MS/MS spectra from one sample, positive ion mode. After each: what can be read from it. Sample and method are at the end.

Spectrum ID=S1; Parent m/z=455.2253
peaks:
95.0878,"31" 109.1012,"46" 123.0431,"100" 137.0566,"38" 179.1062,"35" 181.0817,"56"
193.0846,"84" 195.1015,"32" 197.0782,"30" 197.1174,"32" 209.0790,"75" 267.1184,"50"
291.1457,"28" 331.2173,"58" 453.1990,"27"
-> Ion formula probably C21H36NaO9+. This spectrum alone may not be enough to confirm it. Estimated probability 0.54. It comes off at 7.7 min.
Fragment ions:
m/z 109.1012 C8H13+
m/z 179.1062 C11H15O2+
m/z 193.0846 C9H14NaO3+
m/z 195.1015 C11H15O3+
m/z 197.0782 C8H14NaO4+
m/z 197.1174 C11H17O3+
m/z 209.0790 C9H14NaO4+
m/z 291.1457 C13H23O7+

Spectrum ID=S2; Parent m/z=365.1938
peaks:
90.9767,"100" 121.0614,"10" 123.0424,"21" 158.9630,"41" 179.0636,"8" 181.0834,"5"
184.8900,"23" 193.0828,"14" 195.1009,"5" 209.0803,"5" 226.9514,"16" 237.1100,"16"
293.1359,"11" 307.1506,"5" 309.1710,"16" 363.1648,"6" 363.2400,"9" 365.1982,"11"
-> Ion formula probably C18H30NaO6+. This spectrum alone may not be enough to confirm it. Much of the strong signal is not assigned to this ion. It comes off at 12.1 min.

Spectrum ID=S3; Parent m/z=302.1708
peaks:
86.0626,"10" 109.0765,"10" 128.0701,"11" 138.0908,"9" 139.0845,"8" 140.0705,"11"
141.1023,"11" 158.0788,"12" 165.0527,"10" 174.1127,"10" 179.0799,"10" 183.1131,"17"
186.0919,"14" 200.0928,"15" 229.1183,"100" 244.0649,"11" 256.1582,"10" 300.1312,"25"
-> Ion formula probably C13H24N3O5+. Estimated probability 0.59. It comes off at 0.4 min.
Fragment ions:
m/z 109.0765 C6H9N2+
m/z 128.0701 C6H10NO2+
m/z 138.0908 C8H12NO+
m/z 140.0705 C7H10NO2+
m/z 141.1023 C7H13N2O+
m/z 174.1127 C8H16NO3+
m/z 183.1131 C9H15N2O2+
m/z 186.0919 C12H12NO+
m/z 200.0928 C9H14NO4+
m/z 229.1183 C10H17N2O4+ loss of C3H7NO

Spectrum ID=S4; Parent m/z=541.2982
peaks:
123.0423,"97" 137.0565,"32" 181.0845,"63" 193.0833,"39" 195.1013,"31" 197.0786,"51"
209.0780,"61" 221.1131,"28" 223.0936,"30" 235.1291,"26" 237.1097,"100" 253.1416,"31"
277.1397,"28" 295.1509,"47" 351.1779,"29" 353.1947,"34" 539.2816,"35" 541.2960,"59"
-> Ranked ion formulas (unconfirmed): C26H46NaO10+ (96% of fragment height). It comes off at 12.0 min.

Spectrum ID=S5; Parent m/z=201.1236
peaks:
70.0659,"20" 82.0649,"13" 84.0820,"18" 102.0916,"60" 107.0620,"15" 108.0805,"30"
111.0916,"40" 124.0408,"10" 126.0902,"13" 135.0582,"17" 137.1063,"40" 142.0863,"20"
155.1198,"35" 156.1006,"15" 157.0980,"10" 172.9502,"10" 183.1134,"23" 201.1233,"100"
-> Ion formula probably C9H17N2O3+. This ion alone may not settle the call. Estimated probability 0.87. It comes off at 0.3 min.
Fragment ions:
m/z 70.0659 C4H8N+
m/z 82.0649 C5H8N+
m/z 102.0916 C5H12NO+ loss of C4H5NO2
m/z 108.0805 C7H10N+ loss of C2H7NO3
m/z 111.0916 C6H11N2+ loss of C3H6O3
m/z 142.0863 C7H12NO2+ loss of C2H5NO
m/z 157.0980 C7H13N2O2+ loss of C2H4O
m/z 183.1134 C9H15N2O2+ loss of H2O
m/z 201.1233 C9H17N2O3+ precursor

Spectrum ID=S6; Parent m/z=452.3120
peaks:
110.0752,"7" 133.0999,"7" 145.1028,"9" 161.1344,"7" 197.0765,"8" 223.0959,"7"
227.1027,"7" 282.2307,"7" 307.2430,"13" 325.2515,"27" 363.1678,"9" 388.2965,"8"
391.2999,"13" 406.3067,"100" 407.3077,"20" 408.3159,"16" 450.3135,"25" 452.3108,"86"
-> Precursor loses CH2O2 to 406.3067. It comes off at 4.7 min.

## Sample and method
Species: Ceratotherium simum simum
MS platform: maXis
Study design: Untargeted metabolomics of fecal extracts from southern white rhinoceros sampled as numbered animals and wells.
Method: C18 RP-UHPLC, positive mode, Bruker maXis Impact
Material: feces
Extract: methanol
Title: SD Zoo - TheWilds - Maxis
